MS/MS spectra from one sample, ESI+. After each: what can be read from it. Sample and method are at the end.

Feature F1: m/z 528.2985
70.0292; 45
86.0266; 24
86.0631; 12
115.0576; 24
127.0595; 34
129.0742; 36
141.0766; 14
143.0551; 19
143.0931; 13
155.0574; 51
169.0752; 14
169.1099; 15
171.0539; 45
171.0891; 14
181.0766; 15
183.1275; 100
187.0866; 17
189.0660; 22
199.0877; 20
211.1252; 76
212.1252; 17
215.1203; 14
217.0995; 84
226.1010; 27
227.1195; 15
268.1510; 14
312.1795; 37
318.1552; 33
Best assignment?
By mass alone: 143.0931 C5H11N4O+, 141.0766 C5H9N4O+, 70.0292 C3H4NO+. Eluted at 133 s.

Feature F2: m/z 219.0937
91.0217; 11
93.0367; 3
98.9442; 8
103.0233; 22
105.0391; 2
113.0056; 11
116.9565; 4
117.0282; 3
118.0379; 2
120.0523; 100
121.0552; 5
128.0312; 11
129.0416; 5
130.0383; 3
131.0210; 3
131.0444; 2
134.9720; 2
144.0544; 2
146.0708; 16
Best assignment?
Reads as inorganic or metal-containing ion. A better scan would help confirm this. Confidence 0.78. Eluted at 148 s.

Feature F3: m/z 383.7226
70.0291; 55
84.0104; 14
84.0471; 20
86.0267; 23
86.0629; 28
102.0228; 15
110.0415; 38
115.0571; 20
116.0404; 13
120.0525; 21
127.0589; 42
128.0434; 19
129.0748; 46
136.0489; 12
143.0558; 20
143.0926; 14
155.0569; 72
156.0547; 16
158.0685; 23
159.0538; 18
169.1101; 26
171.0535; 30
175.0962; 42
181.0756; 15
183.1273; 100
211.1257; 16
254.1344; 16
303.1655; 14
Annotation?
By mass alone: 143.0926 C5H11N4O+, 70.0291 C3H4NO+. Eluted at 150 s.

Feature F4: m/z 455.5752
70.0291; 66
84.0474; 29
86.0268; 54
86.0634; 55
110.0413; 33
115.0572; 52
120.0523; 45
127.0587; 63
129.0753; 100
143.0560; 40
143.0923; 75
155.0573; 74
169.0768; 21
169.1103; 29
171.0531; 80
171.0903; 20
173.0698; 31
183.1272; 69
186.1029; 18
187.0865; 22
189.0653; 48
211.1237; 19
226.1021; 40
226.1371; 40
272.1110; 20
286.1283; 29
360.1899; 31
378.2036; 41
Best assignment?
By mass alone: 143.0923 C5H11N4O+, 70.0291 C3H4NO+. Eluted at 145 s.

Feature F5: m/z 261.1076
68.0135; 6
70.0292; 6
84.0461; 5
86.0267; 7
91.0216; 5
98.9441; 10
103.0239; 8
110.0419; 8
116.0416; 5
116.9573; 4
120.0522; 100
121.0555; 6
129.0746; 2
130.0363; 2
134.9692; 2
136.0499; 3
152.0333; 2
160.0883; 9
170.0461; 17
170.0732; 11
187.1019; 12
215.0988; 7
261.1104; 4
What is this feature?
By mass alone: 70.0292 C3H4NO+, 68.0135 C3H2NO+. Eluted at 148 s.

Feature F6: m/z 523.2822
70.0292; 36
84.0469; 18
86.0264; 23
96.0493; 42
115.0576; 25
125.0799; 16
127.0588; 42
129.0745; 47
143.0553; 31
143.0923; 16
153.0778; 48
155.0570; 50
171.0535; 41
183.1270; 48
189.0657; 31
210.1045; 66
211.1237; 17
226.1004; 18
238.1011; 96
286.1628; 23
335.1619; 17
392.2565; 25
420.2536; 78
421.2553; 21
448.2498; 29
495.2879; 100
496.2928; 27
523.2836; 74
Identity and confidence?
Mass differences fit C2H5NO2 to 448.2498. By mass alone: 143.0923 C5H11N4O+, 70.0292 C3H4NO+. Eluted at 137 s.

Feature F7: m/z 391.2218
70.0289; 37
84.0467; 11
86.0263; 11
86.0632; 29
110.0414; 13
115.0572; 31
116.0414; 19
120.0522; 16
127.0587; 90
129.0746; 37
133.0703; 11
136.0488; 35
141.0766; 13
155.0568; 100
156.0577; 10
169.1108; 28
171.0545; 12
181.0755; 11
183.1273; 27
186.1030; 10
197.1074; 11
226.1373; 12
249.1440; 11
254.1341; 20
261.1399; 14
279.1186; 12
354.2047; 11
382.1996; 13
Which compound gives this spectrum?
By mass alone: 141.0766 C5H9N4O+, 70.0289 C3H4NO+. Eluted at 149 s.

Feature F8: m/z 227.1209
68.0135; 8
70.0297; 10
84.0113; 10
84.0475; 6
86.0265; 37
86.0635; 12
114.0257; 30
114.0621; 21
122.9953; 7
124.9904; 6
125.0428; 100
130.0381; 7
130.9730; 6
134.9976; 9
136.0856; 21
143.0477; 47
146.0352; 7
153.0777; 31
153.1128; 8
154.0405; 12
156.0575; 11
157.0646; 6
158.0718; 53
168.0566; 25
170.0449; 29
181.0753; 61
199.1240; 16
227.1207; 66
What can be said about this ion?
By mass alone: 68.0135 C3H2NO+. Eluted at 114 s.

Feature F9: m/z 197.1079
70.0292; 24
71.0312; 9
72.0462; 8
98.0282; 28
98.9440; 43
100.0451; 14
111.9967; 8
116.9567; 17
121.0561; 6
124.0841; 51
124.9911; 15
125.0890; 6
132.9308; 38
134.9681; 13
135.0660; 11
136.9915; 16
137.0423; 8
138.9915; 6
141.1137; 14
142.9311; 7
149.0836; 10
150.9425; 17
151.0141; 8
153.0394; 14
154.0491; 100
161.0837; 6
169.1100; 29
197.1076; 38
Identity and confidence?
Not annotated. Eluted at 131 s.

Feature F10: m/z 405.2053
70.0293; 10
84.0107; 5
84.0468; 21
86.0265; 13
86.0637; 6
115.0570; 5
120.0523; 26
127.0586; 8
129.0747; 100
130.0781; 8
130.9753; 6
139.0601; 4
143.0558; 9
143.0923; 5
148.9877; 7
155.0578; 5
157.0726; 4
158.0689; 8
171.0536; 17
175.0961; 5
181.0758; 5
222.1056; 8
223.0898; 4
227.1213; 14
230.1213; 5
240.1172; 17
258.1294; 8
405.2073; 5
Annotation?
Likely magnesium adduct ion: MgC14H34N2O8Na+. Confidence 0.58. Eluted at 128 s.

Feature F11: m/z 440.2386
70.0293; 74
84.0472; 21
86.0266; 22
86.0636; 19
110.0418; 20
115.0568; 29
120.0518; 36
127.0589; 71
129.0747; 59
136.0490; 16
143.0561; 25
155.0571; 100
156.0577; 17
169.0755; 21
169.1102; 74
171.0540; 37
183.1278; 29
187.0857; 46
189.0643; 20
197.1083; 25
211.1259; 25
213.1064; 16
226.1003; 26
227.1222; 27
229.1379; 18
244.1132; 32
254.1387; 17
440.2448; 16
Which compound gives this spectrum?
By mass alone: 70.0293 C3H4NO+. Eluted at 132 s.

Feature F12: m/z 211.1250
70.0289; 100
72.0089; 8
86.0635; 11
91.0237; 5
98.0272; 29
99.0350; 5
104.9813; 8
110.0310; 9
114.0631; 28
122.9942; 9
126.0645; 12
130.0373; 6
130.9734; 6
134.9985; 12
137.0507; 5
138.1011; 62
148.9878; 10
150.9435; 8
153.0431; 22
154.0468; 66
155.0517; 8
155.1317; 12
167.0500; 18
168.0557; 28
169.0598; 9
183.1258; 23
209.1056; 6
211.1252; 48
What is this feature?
No annotation. Eluted at 133 s.

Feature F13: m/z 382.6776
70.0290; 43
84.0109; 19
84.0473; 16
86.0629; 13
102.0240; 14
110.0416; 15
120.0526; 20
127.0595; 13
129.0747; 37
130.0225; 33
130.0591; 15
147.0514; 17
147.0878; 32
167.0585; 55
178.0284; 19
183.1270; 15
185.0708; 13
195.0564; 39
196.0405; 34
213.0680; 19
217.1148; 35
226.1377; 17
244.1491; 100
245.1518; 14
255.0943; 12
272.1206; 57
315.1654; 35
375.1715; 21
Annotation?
By mass alone: 70.0290 C3H4NO+. Eluted at 144 s.

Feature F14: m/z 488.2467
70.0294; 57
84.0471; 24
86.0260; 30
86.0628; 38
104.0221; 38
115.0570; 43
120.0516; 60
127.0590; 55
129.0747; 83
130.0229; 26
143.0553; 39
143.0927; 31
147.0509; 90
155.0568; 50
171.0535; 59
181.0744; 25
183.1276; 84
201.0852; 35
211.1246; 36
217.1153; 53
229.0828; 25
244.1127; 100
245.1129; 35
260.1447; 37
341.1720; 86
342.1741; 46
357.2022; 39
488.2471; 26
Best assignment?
By mass alone: 143.0927 C5H11N4O+. Eluted at 135 s.

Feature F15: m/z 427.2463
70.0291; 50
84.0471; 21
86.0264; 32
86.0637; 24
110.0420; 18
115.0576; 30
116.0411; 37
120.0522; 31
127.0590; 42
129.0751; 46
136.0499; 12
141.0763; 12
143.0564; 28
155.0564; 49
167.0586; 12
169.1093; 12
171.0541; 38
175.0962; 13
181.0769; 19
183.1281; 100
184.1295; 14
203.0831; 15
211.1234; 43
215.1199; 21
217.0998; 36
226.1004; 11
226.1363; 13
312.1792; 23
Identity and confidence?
By mass alone: 70.0291 C3H4NO+. Eluted at 135 s.

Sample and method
Organism listed for the study: Skin microbe isolates
Instrument: impact HD
Material: culture extract of skin isolate
Medium: TSB
Setting: human skin isolate
Extract: SPE HLB, 100% MeOH elution
Study: Human Skin Microbiome Isolates
